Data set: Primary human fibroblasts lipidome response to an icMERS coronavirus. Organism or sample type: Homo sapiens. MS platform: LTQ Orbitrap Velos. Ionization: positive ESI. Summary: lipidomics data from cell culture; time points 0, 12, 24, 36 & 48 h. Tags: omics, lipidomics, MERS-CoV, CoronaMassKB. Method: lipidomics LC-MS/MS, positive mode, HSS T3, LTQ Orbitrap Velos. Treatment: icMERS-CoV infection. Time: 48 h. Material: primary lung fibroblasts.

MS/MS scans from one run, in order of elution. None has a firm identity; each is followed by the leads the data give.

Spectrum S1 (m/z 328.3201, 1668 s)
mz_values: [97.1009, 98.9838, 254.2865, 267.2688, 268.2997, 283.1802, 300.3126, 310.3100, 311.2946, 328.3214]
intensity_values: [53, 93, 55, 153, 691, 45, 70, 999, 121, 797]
Likely formula C20H41NO2 ([M+H]+, ion C20H42NO2+). (p = 0.83).
Ranked candidates for C20H41NO2 [M+H]+: N-[(2S,3R)-3-hydroxyoctadecan-2-yl]acetamide, CCCCCCCCCCCCCCCC(O)C(C)NC(C)=O: 0.10; N-(18-hydroxyoctadecyl)acetamide, CC(=O)NCCCCCCCCCCCCCCCCCCO: 0.07; NAE 18:0, CCCCCCCCCCCCCCCCCC(=O)NCCO: 0.04; none of these: 0.79
Fragment ions: 328.3214 C20H42NO2+ precursor; 311.2946 C20H39O2+ (loss of NH3); 310.3100 C20H40NO+ (loss of H2O); 268.2997 C18H38N+ (loss of C2H4O2); 267.2688 C18H35O+ (loss of C2H7NO); 97.1009 C7H13+

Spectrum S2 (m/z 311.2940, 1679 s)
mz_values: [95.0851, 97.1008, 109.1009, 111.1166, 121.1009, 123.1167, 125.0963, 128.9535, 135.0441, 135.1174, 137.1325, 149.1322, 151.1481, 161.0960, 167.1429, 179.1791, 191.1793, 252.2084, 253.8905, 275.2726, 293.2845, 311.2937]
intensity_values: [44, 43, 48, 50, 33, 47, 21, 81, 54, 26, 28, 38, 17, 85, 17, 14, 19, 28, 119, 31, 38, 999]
Likely formula C20H38O2 ([M+H]+, ion C20H39O2+). (p = 0.75).
Fragment ions: 311.2937 C20H39O2+ precursor; 293.2845 C20H37O+ (loss of H2O); 275.2726 C20H35+ (loss of 2 H2O); 179.1791 C13H23+ (loss of C7H16O2); 167.1429 C11H19O+ (loss of C9H20O); 151.1481 C11H19+ (loss of C9H20O2); 149.1322 C11H17+ (loss of C9H22O2); 137.1325 C10H17+ (loss of C10H22O2); 135.1174 C10H15+ (loss of C10H24O2); 125.0963 C8H13O+ (loss of C12H26O); 123.1167 C9H15+ (loss of C11H24O2); 121.1009 C9H13+ (loss of C11H26O2); 111.1166 C8H15+; 109.1009 C8H13+; 97.1008 C7H13+; 95.0851 C7H11+

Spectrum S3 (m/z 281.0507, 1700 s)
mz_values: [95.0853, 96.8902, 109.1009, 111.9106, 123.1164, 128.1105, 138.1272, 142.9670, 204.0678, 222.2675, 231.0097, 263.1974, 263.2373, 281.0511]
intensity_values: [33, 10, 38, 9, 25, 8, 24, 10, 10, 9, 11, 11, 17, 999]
No confident formula. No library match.

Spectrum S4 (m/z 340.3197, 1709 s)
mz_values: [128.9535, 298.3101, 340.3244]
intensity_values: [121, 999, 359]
Tentative composition C21H42NO2+. A better scan would help confirm this. (p = 0.81).
Fragment ions: 340.3244 C21H42NO2+ precursor; 298.3101 C19H40NO+ (loss of C2H2O)

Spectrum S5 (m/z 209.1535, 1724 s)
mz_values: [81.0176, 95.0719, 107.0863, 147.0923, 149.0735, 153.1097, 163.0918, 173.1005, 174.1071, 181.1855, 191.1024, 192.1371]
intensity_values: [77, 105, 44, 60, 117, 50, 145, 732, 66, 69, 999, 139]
Ion formula C13H21O2+; adduct and structure open. A better scan would help confirm this. Some main peaks are unassigned, so the spectrum may be mixed.

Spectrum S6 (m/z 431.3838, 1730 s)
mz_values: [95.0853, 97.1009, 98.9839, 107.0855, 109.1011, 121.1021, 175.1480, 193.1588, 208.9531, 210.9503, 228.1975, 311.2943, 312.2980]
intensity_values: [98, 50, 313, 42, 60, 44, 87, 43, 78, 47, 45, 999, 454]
Small ions: 109.1011 C8H13+, 97.1009 C7H13+, 95.0853 C7H11+. No confident formula. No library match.

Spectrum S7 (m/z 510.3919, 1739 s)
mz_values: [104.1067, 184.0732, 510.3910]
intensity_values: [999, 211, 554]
Probably LPC O-18:0, C26H56NO6P, as [M+H]+. (p = 0.75).
Fragment ions: 510.3910 C26H57NO6P+ precursor; 184.0732 C5H15NO4P+; 104.1067 C5H14NO+

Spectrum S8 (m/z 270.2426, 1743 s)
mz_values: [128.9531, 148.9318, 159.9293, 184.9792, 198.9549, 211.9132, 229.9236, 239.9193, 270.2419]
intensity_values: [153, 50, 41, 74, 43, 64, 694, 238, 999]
Tentative composition C16H32NO2+. A better scan would help confirm this.

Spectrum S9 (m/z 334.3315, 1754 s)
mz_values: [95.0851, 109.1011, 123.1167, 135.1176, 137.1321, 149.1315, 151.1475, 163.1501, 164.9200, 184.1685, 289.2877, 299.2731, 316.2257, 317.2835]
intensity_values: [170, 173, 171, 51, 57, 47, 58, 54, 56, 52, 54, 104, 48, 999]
Tentative composition C19H44NO3+. Another ion of the same compound would help confirm this.

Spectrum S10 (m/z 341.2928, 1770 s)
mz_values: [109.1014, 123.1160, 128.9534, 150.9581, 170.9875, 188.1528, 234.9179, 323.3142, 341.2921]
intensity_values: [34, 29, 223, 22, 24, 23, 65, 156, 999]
Small ions: 123.1160 C9H15+, 109.1014 C8H13+. No confident formula. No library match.

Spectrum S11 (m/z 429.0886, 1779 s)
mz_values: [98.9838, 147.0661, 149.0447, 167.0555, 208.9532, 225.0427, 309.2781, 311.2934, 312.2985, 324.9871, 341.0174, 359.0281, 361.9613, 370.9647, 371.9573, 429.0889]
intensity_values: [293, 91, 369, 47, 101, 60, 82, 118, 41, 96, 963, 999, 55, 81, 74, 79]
Reads as siloxane background ion. (p = 0.95)

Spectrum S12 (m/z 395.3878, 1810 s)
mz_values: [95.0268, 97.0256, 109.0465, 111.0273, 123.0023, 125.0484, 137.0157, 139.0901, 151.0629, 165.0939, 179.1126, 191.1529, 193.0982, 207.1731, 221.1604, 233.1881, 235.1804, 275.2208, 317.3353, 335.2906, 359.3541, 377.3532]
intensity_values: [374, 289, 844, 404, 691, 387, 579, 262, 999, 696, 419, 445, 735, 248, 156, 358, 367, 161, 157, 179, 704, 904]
Ion formula C26H51O2+; adduct and structure open. A better scan would help confirm this. Some main peaks are unassigned, so the spectrum may be mixed.

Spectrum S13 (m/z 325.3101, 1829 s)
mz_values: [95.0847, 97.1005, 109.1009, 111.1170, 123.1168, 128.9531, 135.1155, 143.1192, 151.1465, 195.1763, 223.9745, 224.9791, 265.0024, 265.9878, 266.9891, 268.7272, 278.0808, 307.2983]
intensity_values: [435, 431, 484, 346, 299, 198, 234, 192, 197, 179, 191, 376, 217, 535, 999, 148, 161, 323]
Ion formula C21H41O2+; adduct and structure open. A better scan would help confirm this.

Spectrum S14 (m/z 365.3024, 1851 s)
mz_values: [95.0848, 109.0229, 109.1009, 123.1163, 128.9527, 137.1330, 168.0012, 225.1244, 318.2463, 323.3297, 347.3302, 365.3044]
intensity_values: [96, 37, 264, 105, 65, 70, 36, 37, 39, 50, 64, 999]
Small ions: 137.1330 C10H17+, 123.1163 C9H15+, 109.1009 C8H13+, 95.0848 C7H11+. No confident formula. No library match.

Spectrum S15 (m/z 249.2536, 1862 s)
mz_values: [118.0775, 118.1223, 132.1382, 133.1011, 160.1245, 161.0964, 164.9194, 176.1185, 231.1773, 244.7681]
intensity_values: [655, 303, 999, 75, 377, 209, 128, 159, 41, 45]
Small ions: 132.1382 C7H18NO+, 118.1223 C6H16NO+. No confident formula. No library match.

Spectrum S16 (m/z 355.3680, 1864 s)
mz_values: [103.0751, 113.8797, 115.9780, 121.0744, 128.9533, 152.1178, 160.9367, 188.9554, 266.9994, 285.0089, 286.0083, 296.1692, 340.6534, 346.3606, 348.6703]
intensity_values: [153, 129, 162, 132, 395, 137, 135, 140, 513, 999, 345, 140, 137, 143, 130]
Reads as siloxane background ion. (p = 0.95)

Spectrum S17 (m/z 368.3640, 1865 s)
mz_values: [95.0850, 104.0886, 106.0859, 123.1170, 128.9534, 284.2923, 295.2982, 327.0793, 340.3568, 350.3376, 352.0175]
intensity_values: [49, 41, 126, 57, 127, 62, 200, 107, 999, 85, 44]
Small ions: 123.1170 C9H15+, 106.0859 C4H12NO2+. Candidate ion formulas, none certain: C22H46N3O+, score 0.09. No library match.

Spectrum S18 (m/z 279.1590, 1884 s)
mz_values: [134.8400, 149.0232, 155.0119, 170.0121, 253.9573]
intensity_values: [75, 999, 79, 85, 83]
Likely formula C16H22O4 ([M+H]+, ion C16H23O4+). Class: Benzene and substituted derivatives. (p = 0.78).
Ranked candidates for C16H22O4 [M+H]+: Dibutyl phthalate, CCCCOC(=O)c1ccccc1C(=O)OCCCC: 0.30; Diisobutyl phthalate, CC(C)COC(=O)c1ccccc1C(=O)OCC(C)C: 0.06; Octyl hydrogen phthalate, CCCCCCCCOC(=O)c1ccccc1C(=O)O: 0.06; none of these: 0.58
Fragment ions: 149.0232 C8H5O3+ (loss of C8H18O)

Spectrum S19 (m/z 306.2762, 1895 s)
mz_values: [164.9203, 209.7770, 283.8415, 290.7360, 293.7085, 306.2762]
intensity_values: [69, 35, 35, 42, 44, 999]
Tentative composition C18H37NNaO+. Another ion of the same compound would help confirm this.

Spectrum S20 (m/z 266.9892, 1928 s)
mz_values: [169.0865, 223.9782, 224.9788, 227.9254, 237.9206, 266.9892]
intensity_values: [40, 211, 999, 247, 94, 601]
Reads as inorganic or metal-containing ion. (p = 0.80)

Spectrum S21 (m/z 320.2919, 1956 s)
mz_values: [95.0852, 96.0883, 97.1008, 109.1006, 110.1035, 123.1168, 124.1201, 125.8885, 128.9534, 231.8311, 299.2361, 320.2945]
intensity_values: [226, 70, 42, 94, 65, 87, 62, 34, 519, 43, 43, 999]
Small ions: 109.1006 C8H13+, 97.1008 C7H13+, 95.0852 C7H11+. No confident formula. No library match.

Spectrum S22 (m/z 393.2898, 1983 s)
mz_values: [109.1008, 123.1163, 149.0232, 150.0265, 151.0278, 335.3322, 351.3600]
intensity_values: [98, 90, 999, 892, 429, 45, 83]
Small ions: 123.1163 C9H15+, 109.1008 C8H13+. No confident formula. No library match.
